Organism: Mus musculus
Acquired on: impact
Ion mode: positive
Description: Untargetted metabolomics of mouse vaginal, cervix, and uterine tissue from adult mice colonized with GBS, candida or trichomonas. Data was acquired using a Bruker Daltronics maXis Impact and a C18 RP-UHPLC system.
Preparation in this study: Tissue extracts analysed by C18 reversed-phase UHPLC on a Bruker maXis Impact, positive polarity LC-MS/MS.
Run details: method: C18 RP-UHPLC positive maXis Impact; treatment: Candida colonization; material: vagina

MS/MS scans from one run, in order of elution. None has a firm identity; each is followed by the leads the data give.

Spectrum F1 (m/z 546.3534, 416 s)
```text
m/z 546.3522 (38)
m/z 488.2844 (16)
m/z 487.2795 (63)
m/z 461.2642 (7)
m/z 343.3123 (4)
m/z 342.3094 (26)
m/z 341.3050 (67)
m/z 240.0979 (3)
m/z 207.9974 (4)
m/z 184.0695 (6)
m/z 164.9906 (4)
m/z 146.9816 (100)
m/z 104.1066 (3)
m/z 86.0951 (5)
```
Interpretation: Probably LPC 18:0, C26H54NO7P, as [M+Na]+. Estimated probability 0.77.
Peaks: 146.9816: C2H5NaO4P+; 207.9974: C3H8NNaO6P+; 341.3050: C21H41O3+; 461.2642: C21H43NaO7P+ (loss of C5H11N); 487.2795: C23H45NaO7P+ (loss of C3H9N); 546.3522: C26H54NNaO7P+ precursor

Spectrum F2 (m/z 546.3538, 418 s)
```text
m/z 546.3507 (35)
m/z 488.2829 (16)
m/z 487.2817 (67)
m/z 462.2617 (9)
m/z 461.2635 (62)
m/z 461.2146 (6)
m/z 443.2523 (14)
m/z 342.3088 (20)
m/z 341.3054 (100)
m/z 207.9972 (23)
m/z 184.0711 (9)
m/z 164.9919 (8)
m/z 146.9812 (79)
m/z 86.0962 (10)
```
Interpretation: Probably LPC 18:0, C26H54NO7P, as [M+Na]+. Estimated probability 0.78.
Peaks: 86.0962: C5H12N+; 146.9812: C2H5NaO4P+; 164.9919: C2H7NaO5P+; 207.9972: C3H8NNaO6P+; 341.3054: C21H41O3+; 443.2523: C21H41NaO6P+ (loss of C5H13NO); 461.2635: C21H43NaO7P+ (loss of C5H11N); 487.2817: C23H45NaO7P+ (loss of C3H9N); 546.3507: C26H54NNaO7P+ precursor

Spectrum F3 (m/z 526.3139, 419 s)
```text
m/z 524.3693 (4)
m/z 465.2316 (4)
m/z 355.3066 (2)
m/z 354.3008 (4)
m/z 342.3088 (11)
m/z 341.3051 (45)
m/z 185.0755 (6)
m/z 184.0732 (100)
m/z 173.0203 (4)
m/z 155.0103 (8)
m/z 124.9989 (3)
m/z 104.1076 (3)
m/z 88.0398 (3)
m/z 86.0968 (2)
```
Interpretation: A weak lead: LPS 18:0, C24H48NO9P, [M+H]+. Estimated probability 0.58.
Peaks: 155.0103: C3H8O5P+; 173.0203: C3H10O6P+; 341.3051: C21H41O3+ (loss of C3H8NO6P); 354.3008: C21H40NO3+ (loss of C3H9O6P)

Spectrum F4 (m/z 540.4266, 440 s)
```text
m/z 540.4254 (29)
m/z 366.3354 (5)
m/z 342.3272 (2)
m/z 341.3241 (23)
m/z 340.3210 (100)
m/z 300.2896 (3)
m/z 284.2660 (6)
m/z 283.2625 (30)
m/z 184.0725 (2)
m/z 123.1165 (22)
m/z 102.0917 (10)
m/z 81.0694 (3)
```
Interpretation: Ion C31H58NO6+, likely [M+H]+ of C31H57NO6; structure open. Class: Fatty Acyls. Estimated probability 0.81.
Peaks: 102.0917: C5H12NO+; 123.1165: C9H15+; 283.2625: C18H35O2+; 340.3210: C21H42NO2+; 366.3354: C23H44NO2+ (loss of C8H14O4); 540.4254: C31H58NO6+ precursor
Chance of each structure for C31H57NO6 [M+H]+: CCCCCCCCCCCCCCCC(=O)OCCN1C(C)(C)CC(OC(=O)CCC(=O)O)CC1(C)C (in silico) 0.23; other 0.77

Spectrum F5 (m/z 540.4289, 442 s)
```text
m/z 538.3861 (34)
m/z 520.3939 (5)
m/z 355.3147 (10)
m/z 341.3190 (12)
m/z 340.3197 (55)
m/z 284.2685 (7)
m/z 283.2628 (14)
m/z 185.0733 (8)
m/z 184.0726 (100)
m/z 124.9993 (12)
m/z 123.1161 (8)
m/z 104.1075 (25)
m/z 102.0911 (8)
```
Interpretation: Low-mass fragments fit 123.1161 C9H15+, 104.1075 C5H14NO+. Often a marker: 104.1075 (choline); isomers are possible. No confident formula. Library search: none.

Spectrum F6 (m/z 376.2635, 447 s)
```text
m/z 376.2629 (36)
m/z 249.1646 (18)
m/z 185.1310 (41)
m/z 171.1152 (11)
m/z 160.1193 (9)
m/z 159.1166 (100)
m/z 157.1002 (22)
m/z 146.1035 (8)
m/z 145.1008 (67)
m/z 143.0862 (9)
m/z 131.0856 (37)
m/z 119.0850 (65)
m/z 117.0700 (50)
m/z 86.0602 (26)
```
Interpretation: Ion C26H34NO+, likely [M+H]+ of C26H33NO; structure open. Estimated probability 0.87.
Peaks: 86.0602: C4H8NO+; 117.0700: C9H9+; 119.0850: C9H11+; 131.0856: C10H11+; 143.0862: C11H11+; 145.1008: C11H13+; 157.1002: C12H13+; 159.1166: C12H15+; 249.1646: C19H21+ (loss of C7H13NO); 376.2629: C26H34NO+ precursor

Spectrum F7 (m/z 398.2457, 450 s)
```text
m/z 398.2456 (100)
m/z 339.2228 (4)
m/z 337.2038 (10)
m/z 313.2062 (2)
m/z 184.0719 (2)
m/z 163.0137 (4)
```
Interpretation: Ion formula C26H33NNaO+; adduct and structure open. This ion alone may not settle the call.

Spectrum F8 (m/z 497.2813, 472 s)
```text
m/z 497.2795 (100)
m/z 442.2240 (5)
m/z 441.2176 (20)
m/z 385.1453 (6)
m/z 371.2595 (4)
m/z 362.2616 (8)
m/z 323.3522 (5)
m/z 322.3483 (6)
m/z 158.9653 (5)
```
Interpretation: Tentative composition C24H41N4O5S+. A better scan would help confirm this. Estimated probability 0.63.
Peaks: 362.2616: C21H36N3S+ (loss of C3H5NO5); 441.2176: C20H33N4O5S+ (loss of C4H8); 442.2240: C20H34N4O5S+•; 497.2795: C24H41N4O5S+ precursor
Chance of each structure for C24H40N4O5S [M+H]+: Cc1c(C)c(S(=O)(=O)NC(N)=NCCCC(N)C(=O)OC(C)(C)C)c(C)c2c1OC(C)(C)CC2 0.31; other 0.69

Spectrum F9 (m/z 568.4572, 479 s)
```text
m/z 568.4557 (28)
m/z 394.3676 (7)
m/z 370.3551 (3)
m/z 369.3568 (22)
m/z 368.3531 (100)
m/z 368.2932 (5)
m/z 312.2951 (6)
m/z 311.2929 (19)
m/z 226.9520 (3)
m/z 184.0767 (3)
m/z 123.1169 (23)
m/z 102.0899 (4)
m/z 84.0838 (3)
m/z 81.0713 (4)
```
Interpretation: Ion C33H62NO6+, likely [M+H]+ of C33H61NO6; structure open. Estimated probability 0.84.
Peaks: 123.1169: C9H15+; 311.2929: C20H39O2+; 368.3531: C23H46NO2+; 394.3676: C25H48NO2+ (loss of C8H14O4); 568.4557: C33H62NO6+ precursor
Chance of each structure for C33H61NO6 [M+H]+: CCCCCCCCCCCCCCCCCC(=O)OCCN1C(C)(C)CC(OC(=O)CCC(=O)O)CC1(C)C (in silico) 0.21; other 0.79

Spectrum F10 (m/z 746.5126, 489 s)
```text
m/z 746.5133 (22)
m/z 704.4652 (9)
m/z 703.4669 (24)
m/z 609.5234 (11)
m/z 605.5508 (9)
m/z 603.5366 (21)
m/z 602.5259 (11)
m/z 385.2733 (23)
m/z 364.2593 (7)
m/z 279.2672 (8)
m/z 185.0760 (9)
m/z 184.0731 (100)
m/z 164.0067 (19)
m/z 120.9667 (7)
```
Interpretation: Tentative composition C41H74NNaO7P+. Estimated probability 0.59.
Peaks: 279.2672: C19H35O+; 385.2733: C25H37O3+; 603.5366: C39H71O4+ (loss of C2H3NNaO3P); 605.5508: C39H73O4+ (loss of C2HNNaO3P); 703.4669: C39H69NaO7P+ (loss of C2H5N); 704.4652: C38H68NNaO7P+ (loss of C3H6); 746.5133: C41H74NNaO7P+ precursor

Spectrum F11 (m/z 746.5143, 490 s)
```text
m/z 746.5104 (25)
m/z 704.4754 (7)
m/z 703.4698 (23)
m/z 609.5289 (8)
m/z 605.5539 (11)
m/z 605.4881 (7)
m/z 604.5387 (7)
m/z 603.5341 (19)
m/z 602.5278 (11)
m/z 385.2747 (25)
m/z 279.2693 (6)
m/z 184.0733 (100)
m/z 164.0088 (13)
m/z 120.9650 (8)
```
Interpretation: Tentative composition C41H74NNaO7P+. Estimated probability 0.59.
Peaks: 164.0088: C2H8NNaO4P+; 279.2693: C19H35O+; 385.2747: C25H37O3+; 605.4881: C39H66NaO3+ (loss of C2H8NO4P); 703.4698: C39H69NaO7P+ (loss of C2H5N); 746.5104: C41H74NNaO7P+ precursor

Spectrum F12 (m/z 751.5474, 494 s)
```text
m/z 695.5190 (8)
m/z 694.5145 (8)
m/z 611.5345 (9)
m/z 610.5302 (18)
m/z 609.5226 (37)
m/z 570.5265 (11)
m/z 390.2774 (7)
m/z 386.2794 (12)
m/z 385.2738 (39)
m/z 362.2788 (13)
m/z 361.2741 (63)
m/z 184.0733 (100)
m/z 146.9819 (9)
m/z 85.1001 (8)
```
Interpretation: Ion formula C43H77NO7P+; adduct and structure open. Class: Glycerophospholipids. What was isolated is the M+1 isotope of that ion. Estimated probability 0.97.

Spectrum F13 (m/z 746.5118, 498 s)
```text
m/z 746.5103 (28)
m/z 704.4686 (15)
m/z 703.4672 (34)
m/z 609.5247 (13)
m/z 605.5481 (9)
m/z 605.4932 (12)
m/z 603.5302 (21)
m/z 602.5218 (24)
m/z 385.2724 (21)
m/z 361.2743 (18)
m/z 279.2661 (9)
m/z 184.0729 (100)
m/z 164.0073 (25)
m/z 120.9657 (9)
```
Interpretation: Tentative composition C41H74NNaO7P+. Estimated probability 0.59.
Peaks: 164.0073: C2H8NNaO4P+; 279.2661: C17H36NaO+; 361.2743: C23H37O3+; 603.5302: C37H72NaO4+ (loss of C4H2NO3P); 703.4672: C39H69NaO7P+ (loss of C2H5N); 746.5103: C41H74NNaO7P+ precursor

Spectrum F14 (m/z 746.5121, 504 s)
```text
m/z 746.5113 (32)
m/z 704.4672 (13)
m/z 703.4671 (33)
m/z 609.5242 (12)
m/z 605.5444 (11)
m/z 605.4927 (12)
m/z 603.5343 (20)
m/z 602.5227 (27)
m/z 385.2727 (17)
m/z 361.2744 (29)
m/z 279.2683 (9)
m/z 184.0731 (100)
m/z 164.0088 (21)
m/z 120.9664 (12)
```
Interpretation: Tentative composition C41H74NNaO7P+. Estimated probability 0.59.
Peaks: 164.0088: C2H8NNaO4P+; 279.2683: C19H35O+; 361.2744: C23H37O3+; 703.4671: C39H69NaO7P+ (loss of C2H5N); 746.5113: C41H74NNaO7P+ precursor

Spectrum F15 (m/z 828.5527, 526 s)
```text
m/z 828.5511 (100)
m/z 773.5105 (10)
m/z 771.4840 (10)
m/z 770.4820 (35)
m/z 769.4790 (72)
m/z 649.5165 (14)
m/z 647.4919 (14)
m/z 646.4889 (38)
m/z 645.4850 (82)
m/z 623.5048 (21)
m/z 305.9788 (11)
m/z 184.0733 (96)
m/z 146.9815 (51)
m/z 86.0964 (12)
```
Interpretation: Tentative composition C46H80NNaO8P+. Class: Glycerophospholipids. Estimated probability 0.89.
Peaks: 86.0964: C5H12N+; 146.9815: C2H5NaO4P+; 623.5048: C41H67O4+; 769.4790: C43H71NaO8P+ (loss of C3H9N); 828.5511: C46H80NNaO8P+ precursor
